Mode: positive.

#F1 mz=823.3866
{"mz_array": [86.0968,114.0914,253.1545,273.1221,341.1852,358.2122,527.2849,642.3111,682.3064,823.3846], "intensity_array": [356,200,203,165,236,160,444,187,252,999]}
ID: Small ions: 114.0914 C6H12NO+, 86.0968 C5H12N+. No formula scored well. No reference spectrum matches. RT = 9.6 min

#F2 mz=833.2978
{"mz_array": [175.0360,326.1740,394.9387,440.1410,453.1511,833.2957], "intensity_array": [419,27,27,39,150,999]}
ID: Ion C42H50NaO16+, likely [M+Na]+ of C42H50O16; structure open. Confidence 0.84. RT = 9.8 min.
Peaks:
  175.0360: C8H8NaO3+
  453.1511: C23H26NaO8+
  833.2957: precursor
Possible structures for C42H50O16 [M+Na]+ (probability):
  COc1cc(C(O)C(CO)Oc2c(OC)cc(C3OCC4C(c5cc(OC)c(OC(CO)C(O)c6ccc(O)c(OC)c6)c(OC)c5)OCC34)cc2OC)ccc1O 22%
  COc1cc(C(O)C(CO)Oc2ccc(C(O)C(CO)Oc3c(OC)cc(C4OCC5C(c6cc(OC)c(O)c(OC)c6)OCC45)cc3OC)cc2OC)ccc1O 6%
  COc1cc(C(O)C(CO)Oc2c(OC)cc(C(O)C(CO)Oc3c(OC)cc(C4Oc5c(OC)cc(C=CCO)cc5C4CO)cc3OC)cc2OC)ccc1O 5%
  COc1cc(C(O)C(CO)Oc2c(OC)cc(C3OCC4C(c5cc(OC)c(OC(CO)C(O)c6cccc(O)c6OC)c(OC)c5)OCC34)cc2OC)ccc1O 4%
  not listed 63%

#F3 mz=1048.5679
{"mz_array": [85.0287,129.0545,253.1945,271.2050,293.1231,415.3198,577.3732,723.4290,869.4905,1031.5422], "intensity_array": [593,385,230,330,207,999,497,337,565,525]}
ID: [M+NH4]+ of C51H82O21; probably Pseudoprotodioscin, CC1=C(CCC(C)COC2OC(CO)C(O)C(O)C2O)OC2CC3C4CC=C5CC(OC6OC(CO)C(OC7OC(C)C(O)C(O)C7O)C(O)C6OC6OC(C)C(O)C(O)C6O)CCC5(C)C4CCC3(C)C12 or a near isomer. Class: Steroids and steroid derivatives. Confidence 0.88. RT = 9.9 min.
Peaks:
  85.0287: C4H5O2+
  129.0545: C6H9O3+
  253.1945: C19H25+
  271.2050: C19H27O+
  293.1231: C12H21O8+
  415.3198: C27H43O3+
  577.3732: C33H53O8+
  723.4290: C39H63O12+
  869.4905: C45H73O16+
  1031.5422: C51H83O21+ (loss of NH3)
Possible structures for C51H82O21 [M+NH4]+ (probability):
  Pseudoprotodioscin, CC1=C(CCC(C)COC2OC(CO)C(O)C(O)C2O)OC2CC3C4CC=C5CC(OC6OC(CO)C(OC7OC(C)C(O)C(O)C7O)C(O)C6OC6OC(C)C(O)C(O)C6O)CCC5(C)C4CCC3(C)C12 18%
  CC1=C(CCC(C)COC2OC(CO)C(O)C(O)C2O)OC2CC3C4CC=C5CC(OC6OC(CO)C(O)C(OC7OC(C)C(O)C(O)C7O)C6OC6OC(C)C(O)C(O)C6O)CCC5(C)C4CCC3(C)C12 6%
  CC1=C(CCC(C)COC2C(O)OC(CO)C(O)C2O)OC2CC3C4CC=C5CC(OC6OC(CO)C(OC7OC(C)C(O)C(O)C7O)C(O)C6OC6OC(C)C(O)C(O)C6O)CCC5(C)C4CCC3(C)C12 5%
  not listed 71%

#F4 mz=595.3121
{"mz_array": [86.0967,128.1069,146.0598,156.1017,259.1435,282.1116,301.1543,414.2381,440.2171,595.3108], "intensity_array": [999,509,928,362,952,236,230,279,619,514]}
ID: Tentative composition C32H43N4O7+. Confidence 0.59. RT = 10.2 min.
Peaks:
  86.0967: C5H12N+
  128.1069: C7H14NO+
  146.0598: C9H8NO+
  156.1017: C8H14NO2+
  259.1435: C15H19N2O2+
  282.1116: C17H16NO3+
  301.1543: C17H21N2O3+
  414.2381: C23H32N3O4+
  440.2171: C24H30N3O5+
  595.3108: precursor

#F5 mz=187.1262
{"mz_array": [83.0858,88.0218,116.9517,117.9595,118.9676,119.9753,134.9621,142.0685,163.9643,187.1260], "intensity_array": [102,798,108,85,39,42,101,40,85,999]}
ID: [M+H]+ of C9H18N2S; best candidate, uncertain: 3-cyclohexyl-1,1-dimethylthiourea, CN(C)C(=S)NC1CCCCC1. A better scan would help confirm this. Confidence 0.61. RT = 10.3 min.
Peaks:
  83.0858: C6H11+
  88.0218: C3H6NS+ (loss of C6H13N)
  142.0685: C7H12NS+ (loss of C2H7N)
  187.1260: precursor
Possible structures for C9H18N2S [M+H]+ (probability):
  3-cyclohexyl-1,1-dimethylthiourea, CN(C)C(=S)NC1CCCCC1 61%
  not listed 39%

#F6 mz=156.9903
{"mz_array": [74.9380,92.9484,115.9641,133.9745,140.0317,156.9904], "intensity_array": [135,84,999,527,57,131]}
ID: Reads as inorganic or metal-containing ion. Confidence 0.80. RT = 10.4 min

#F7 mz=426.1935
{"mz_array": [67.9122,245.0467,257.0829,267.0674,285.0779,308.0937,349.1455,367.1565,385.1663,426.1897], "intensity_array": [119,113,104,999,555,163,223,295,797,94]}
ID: Formula candidates: C23H29N3O3P+ 0.41. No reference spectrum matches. RT = 10.5 min

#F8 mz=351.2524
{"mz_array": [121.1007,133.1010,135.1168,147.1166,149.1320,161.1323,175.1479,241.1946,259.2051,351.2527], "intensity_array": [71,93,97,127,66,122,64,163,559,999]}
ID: Probably MG 18:4, C21H34O4, as [M+H]+. Confidence 0.72. RT = 11.2 min.
Peaks:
  121.1007: C9H13+
  133.1010: C10H13+
  135.1168: C10H15+
  147.1166: C11H15+
  149.1320: C11H17+
  161.1323: C12H17+
  175.1479: C13H19+
  241.1946: C18H25+
  259.2051: C18H27O+ (loss of C3H8O3)
  351.2527: precursor

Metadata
Species: Solanum
Mass spectrometer: Q Exactive Plus
Preparation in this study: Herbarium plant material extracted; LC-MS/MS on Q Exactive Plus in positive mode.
Method: positive mode, Q Exactive Plus
Material: herbarium plant specimen
Dataset: RFA Herbarium Solanum samples 2018
MassIVE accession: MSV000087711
